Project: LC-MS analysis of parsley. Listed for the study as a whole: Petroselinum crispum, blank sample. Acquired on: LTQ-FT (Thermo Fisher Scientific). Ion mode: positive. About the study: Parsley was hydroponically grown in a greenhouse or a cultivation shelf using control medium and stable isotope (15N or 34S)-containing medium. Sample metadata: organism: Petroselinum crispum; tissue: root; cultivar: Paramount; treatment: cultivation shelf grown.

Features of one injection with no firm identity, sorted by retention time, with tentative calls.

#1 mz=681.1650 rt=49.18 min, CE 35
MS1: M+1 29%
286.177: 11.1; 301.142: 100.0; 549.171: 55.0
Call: Best ion formula, uncertain: C30H33O18+. A better scan would help confirm this.

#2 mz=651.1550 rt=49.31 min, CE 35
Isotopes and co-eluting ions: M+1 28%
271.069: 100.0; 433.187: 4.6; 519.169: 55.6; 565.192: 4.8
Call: Tentative formulas, best first: C37H26F3N2O4S+ (88% of fragment height).

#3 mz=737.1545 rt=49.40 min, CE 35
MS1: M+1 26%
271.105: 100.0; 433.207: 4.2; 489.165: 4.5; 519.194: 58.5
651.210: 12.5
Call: Tentative formulas, best first: C24H39N2O20P2+ (91% of fragment height).

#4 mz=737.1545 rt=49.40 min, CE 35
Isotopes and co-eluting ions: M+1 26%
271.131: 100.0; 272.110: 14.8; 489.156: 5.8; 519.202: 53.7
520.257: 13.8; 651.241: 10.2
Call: Tentative formulas, best first: C35H39BrNaO11+ (76% of fragment height).

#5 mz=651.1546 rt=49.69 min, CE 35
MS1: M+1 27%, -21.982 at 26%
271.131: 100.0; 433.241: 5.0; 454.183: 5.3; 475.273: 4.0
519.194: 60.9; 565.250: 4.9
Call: The ion is C29H31O17+. A better scan would help confirm this.

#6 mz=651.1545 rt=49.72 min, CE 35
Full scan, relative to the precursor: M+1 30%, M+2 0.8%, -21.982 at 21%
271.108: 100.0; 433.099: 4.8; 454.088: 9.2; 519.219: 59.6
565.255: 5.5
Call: The ion is C29H31O17+. A better scan would help confirm this. Some main peaks are unassigned, so the spectrum may be mixed.

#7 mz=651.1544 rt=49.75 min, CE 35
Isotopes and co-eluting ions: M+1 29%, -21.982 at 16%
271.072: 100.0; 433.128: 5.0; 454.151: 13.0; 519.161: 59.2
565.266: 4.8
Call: The ion is C29H31O17+. A better scan would help confirm this. Some main peaks are unassigned, so the spectrum may be mixed.

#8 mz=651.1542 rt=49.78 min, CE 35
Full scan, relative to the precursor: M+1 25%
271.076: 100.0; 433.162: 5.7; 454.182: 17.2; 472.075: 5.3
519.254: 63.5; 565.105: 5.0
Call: The ion is C29H31O17+. A better scan would help confirm this.
Annotated peaks: 271.076 = C19H11O2+

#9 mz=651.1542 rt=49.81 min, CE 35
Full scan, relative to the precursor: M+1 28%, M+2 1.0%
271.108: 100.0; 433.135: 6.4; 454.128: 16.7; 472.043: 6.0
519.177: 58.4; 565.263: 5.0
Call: The ion is C29H31O17+. A better scan would help confirm this. Some main peaks are unassigned, so the spectrum may be mixed.

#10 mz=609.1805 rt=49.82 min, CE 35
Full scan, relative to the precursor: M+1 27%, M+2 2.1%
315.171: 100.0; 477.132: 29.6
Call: Best ion formula, uncertain: C28H33O15+. A better scan would help confirm this. Some main peaks are unassigned, so the spectrum may be mixed.

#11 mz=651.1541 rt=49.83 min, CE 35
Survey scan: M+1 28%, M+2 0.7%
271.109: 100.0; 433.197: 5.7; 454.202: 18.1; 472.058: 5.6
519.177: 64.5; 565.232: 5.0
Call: The ion is C29H31O17+. A better scan would help confirm this. Some main peaks are unassigned, so the spectrum may be mixed.

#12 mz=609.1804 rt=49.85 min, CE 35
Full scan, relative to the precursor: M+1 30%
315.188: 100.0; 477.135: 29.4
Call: Best ion formula, uncertain: C28H33O15+. A better scan would help confirm this. Some main peaks are unassigned, so the spectrum may be mixed.

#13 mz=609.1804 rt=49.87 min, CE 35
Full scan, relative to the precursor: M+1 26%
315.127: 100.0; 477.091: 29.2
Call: Best ion formula, uncertain: C28H33O15+. A better scan would help confirm this.

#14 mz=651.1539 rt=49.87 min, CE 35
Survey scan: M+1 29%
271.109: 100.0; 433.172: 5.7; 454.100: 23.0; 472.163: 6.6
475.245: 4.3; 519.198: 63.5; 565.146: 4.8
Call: The ion is C29H31O17+. A better scan would help confirm this. Some main peaks are unassigned, so the spectrum may be mixed.

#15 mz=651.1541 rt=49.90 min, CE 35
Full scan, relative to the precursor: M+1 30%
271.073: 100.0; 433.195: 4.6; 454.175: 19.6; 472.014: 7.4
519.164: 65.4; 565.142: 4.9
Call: The ion is C29H31O17+. A better scan would help confirm this.

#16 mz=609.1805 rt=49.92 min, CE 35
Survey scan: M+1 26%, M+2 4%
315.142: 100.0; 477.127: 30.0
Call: Best ion formula, uncertain: C28H33O15+. A better scan would help confirm this.

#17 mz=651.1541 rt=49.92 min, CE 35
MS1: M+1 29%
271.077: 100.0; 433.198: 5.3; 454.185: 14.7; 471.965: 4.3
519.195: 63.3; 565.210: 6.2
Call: The ion is C29H31O17+. A better scan would help confirm this.

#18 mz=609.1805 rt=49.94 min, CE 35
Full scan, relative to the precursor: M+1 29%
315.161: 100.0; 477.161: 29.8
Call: Best ion formula, uncertain: C28H33O15+. A better scan would help confirm this.

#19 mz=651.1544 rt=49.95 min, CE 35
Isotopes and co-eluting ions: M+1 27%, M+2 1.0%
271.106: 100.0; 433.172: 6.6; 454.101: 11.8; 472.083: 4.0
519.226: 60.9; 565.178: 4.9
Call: The ion is C29H31O17+. A better scan would help confirm this. Some main peaks are unassigned, so the spectrum may be mixed.

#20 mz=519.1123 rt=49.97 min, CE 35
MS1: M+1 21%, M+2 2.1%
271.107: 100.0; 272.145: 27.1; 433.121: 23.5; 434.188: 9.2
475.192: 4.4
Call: Tentative formulas, best first: C18H24N4O12P+ (68% of fragment height).

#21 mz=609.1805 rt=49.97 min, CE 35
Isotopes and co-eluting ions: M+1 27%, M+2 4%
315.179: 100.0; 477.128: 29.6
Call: Best ion formula, uncertain: C28H33O15+. A better scan would help confirm this.
Annotated peaks: 315.179 = C16H27O6+

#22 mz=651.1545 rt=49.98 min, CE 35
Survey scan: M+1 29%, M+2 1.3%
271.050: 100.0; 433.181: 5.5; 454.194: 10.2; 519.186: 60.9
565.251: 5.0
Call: The ion is C29H31O17+. A better scan would help confirm this. Some main peaks are unassigned, so the spectrum may be mixed.

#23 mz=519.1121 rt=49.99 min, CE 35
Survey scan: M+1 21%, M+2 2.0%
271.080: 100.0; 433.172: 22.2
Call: Best ion formula, uncertain: C24H23O13+. A better scan would help confirm this.

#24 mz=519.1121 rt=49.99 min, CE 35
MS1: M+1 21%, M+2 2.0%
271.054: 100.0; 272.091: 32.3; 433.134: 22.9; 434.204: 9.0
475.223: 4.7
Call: Best ion formula, uncertain: C24H23O13+. A better scan would help confirm this.

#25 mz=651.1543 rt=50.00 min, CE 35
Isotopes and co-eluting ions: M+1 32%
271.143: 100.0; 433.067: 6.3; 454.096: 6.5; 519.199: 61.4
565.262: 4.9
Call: The ion is C29H31O17+. A better scan would help confirm this. Some main peaks are unassigned, so the spectrum may be mixed.

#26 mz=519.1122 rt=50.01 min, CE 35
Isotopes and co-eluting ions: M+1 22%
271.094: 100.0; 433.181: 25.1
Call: Best ion formula, uncertain: C24H23O13+. A better scan would help confirm this. Some main peaks are unassigned, so the spectrum may be mixed.

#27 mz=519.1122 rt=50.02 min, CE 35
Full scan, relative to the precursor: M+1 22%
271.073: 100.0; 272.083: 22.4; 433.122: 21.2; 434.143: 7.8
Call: Best ion formula, uncertain: C24H23O13+. A better scan would help confirm this.

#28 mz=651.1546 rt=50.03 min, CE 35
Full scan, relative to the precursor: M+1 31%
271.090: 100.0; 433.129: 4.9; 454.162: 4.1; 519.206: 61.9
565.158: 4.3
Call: The ion is C29H31O17+. A better scan would help confirm this. Some main peaks are unassigned, so the spectrum may be mixed.

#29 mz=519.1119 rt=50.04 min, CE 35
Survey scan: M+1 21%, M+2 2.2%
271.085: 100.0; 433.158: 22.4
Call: Best ion formula, uncertain: C24H23O13+. A better scan would help confirm this. Some main peaks are unassigned, so the spectrum may be mixed.
